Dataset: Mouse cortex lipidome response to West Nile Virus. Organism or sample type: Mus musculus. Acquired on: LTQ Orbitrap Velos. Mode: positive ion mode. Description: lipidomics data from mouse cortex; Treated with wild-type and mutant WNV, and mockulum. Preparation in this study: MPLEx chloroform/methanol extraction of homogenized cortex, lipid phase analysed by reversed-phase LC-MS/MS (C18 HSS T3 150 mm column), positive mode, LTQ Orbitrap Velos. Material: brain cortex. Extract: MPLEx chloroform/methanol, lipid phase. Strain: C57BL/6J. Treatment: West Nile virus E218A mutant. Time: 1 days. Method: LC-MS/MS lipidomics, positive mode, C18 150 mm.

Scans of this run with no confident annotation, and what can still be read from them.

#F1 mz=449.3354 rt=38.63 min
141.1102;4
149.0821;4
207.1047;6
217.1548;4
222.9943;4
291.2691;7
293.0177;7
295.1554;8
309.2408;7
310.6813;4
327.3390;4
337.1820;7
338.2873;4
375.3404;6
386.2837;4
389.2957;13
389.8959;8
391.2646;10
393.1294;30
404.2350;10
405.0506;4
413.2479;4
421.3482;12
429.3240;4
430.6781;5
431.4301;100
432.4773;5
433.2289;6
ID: Tentative composition C26H45N2O4+. A better scan would help confirm this. Some main peaks are unassigned, so the spectrum may be mixed.

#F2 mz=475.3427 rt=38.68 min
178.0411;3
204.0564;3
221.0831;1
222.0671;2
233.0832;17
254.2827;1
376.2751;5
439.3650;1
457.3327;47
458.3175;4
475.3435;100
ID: Losses from the precursor: H2O to 457.3327. Candidate ion formulas, none certain: C29H48ClN2O+ (96% of fragment height). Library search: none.

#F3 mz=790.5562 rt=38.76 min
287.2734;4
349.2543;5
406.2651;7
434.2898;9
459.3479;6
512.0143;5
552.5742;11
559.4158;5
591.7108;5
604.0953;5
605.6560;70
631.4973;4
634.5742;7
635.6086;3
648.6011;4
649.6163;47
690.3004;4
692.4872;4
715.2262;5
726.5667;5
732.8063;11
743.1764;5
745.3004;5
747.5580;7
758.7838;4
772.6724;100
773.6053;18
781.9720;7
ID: Tentative composition C42H81NO10P+. A better scan would help confirm this. Some main peaks are unassigned, so the spectrum may be mixed.

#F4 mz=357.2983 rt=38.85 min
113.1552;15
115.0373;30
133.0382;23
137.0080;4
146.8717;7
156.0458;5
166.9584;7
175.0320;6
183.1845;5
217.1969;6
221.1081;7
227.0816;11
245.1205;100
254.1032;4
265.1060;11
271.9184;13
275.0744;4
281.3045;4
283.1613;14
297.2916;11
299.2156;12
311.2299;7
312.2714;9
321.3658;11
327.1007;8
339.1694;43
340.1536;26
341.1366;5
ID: Tentative composition C21H41O4+. A better scan would help confirm this. Some main peaks are unassigned, so the spectrum may be mixed.

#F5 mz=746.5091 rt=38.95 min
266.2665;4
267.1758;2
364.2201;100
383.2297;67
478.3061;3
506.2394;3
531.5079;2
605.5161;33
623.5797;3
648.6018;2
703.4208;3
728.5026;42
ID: Tentative composition C43H73NO7P+. A better scan would help confirm this.

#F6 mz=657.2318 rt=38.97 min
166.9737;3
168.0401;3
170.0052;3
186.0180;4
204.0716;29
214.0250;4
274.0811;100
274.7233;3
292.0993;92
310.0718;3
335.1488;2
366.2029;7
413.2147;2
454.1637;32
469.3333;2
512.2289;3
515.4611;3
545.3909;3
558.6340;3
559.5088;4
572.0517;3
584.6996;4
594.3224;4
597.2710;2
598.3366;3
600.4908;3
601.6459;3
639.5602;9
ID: Tentative composition C25H41N2O18+. A better scan would help confirm this.

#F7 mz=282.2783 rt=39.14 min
95.0854;11 (C7H11+)
97.0646;4 (C6H9O+)
97.1010;17 (C7H13+)
100.0755;7 (C5H10NO+)
107.0853;4 (C8H11+)
109.1009;8 (C8H13+)
111.0802;6 (C7H11O+)
111.1166;12 (C8H15+)
114.0911;12 (C6H12NO+)
121.1009;8 (C9H13+)
123.1165;6 (C9H15+)
125.0957;5 (C8H13O+)
128.1066;9 (C7H14NO+)
135.1164;14 (C10H15+)
139.1113;6 (C9H15O+)
142.1222;7 (C8H16NO+)
149.1320;13 (C11H17+)
151.1478;4 (C11H19+)
153.1270;4 (C10H17O+)
156.1379;6 (C9H18NO+)
163.1476;8
170.1535;4 (C10H20NO+)
177.1633;6
184.1689;4 (C11H22NO+)
191.1788;4
247.2413;40 (C18H31+)
265.2518;34 (C18H33O+)
282.2784;100 (C18H36NO+ (precursor))
ID: Tentatively the lipid FA 18:1 amide (C18H35NO, [M+H]+).

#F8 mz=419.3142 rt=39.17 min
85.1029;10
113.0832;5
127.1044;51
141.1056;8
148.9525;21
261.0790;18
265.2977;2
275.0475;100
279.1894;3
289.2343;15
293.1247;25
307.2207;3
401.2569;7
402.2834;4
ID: Tentative composition C26H43O4+. A better scan would help confirm this. Some main peaks are unassigned, so the spectrum may be mixed.

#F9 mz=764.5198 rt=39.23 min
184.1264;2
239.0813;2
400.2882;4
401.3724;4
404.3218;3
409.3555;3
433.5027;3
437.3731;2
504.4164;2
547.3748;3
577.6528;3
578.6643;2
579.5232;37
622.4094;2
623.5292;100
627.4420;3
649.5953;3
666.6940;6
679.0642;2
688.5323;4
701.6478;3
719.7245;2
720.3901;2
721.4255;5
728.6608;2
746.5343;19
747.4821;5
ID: Tentative composition C43H75NO8P+. A better scan would help confirm this.

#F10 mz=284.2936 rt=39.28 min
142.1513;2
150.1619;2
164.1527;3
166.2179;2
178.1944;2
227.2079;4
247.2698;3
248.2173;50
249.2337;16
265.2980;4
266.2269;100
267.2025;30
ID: Tentative composition C18H38NO+. Some main peaks are unassigned, so the spectrum may be mixed.

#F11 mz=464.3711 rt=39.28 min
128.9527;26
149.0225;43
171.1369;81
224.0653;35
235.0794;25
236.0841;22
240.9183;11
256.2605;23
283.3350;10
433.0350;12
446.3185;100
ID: Ion formula C28H50NO4+; adduct and structure open. A better scan would help confirm this.

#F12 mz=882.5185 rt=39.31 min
91.0540;41 (C7H7+)
93.0696;20 (C7H9+)
95.0855;18 (C7H11+)
105.0695;30 (C8H9+)
107.0852;20 (C8H11+)
109.1004;11 (C8H13+)
110.0178;7
117.0693;23 (C9H9+)
119.0852;28 (C9H11+)
121.1016;14 (C9H13+)
129.0690;13 (C10H9+)
131.0853;35 (C10H11+)
133.1010;13 (C10H13+)
143.0851;11 (C11H11+)
145.1003;20 (C11H13+)
147.1162;10 (C11H15+)
159.1172;15 (C12H15+)
161.1322;8 (C12H17+)
175.1496;8
184.0730;21 (C5H15NO4P+)
185.1311;8 (C14H17+)
201.1625;11 (C15H21+)
385.2735;13 (C25H37O3+)
387.2852;8
697.5103;49
794.4747;11 (C46H69NO8P+)
795.4818;100
882.5146;17
ID: Tentative composition C50H77NO10P+.

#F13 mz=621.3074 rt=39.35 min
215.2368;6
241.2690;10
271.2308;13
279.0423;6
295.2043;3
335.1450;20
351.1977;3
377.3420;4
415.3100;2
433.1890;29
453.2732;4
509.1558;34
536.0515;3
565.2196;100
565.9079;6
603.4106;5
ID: Ion formula C33H51O7P2+; adduct and structure open. A better scan would help confirm this.

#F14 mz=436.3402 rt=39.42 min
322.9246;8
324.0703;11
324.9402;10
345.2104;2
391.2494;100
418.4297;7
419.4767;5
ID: Tentative composition C26H46NO4+. A better scan would help confirm this. Some main peaks are unassigned, so the spectrum may be mixed.

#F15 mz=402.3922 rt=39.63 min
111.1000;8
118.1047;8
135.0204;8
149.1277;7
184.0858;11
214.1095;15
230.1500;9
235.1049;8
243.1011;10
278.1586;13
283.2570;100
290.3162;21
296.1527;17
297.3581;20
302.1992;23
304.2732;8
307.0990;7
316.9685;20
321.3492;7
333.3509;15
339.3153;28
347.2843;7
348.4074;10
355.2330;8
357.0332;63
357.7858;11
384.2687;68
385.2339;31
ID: Tentative composition C24H52NO3+. Some main peaks are unassigned, so the spectrum may be mixed.

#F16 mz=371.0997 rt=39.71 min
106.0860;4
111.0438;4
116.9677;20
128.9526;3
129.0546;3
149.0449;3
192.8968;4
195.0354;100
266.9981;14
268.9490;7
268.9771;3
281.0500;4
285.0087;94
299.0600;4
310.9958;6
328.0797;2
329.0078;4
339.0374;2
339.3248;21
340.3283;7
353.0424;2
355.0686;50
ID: Likely siloxane background ion. A better scan would help confirm this.

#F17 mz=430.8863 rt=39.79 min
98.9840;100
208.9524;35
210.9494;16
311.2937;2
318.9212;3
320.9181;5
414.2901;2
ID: Likely inorganic or metal-containing ion.

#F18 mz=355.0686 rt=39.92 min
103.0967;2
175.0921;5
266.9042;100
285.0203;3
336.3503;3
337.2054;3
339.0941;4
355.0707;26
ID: Likely siloxane background ion. A better scan would help confirm this.

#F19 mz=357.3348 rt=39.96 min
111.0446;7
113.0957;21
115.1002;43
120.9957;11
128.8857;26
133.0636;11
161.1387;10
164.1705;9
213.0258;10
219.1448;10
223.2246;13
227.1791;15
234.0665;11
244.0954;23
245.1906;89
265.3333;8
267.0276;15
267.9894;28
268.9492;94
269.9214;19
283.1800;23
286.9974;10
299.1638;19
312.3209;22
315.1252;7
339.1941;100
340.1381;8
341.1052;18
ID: Fragments with one fitting formula: 113.0957 C7H13O+. No formula scored well. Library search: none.
